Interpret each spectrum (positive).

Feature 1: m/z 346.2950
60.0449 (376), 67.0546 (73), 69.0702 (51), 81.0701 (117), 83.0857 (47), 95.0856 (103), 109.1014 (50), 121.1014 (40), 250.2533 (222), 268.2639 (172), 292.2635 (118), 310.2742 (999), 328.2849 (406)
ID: C19H40NO4+; most likely C19H39NO4 as [M+H]+. No structure assigned. Confidence 0.99. It comes off at 9.8 min.
Peaks:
  60.0449 C2H6NO+
  67.0546 C5H7+
  69.0702 C5H9+
  81.0701 C6H9+
  83.0857 C6H11+
  95.0856 C7H11+
  109.1014 C8H13+
  121.1014 C9H13+
  250.2533 C17H32N+ loss of C2H8O4
  268.2639 C17H34NO+ loss of C2H6O3
  292.2635 C19H34NO+ loss of 3 H2O
  310.2742 C19H36NO2+ loss of 2 H2O
  328.2849 C19H38NO3+ loss of H2O

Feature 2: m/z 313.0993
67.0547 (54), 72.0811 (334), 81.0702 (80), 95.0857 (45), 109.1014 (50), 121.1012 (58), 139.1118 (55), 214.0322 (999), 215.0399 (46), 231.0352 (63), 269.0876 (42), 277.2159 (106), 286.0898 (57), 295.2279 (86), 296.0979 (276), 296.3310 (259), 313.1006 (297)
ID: Small ions: 121.1012 C9H13+, 109.1014 C8H13+, 81.0702 C6H9+, 72.0811 C4H10N+, 67.0547 C5H7+. It comes off at 9.8 min.

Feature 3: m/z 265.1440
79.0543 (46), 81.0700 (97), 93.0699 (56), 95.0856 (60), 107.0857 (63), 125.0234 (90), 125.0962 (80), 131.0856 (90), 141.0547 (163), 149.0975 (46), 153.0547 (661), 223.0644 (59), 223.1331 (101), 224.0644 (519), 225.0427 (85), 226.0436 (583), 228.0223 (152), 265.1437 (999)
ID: The ion is C15H21O4+. It comes off at 9.8 min.

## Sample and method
Source given for the study: 818|Bacteroides thetaiotaomicron
Instrument: Q Exactive
Study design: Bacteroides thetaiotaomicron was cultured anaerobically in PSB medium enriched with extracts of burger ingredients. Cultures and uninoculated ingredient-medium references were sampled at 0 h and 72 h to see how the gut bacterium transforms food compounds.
Sample metadata: time: 72 h; extract: C18 SPE, methanol-water (1:1); method: C18 reverse phase, positive mode, Q Exactive; medium: PSB; treatment: Fries extract
Project: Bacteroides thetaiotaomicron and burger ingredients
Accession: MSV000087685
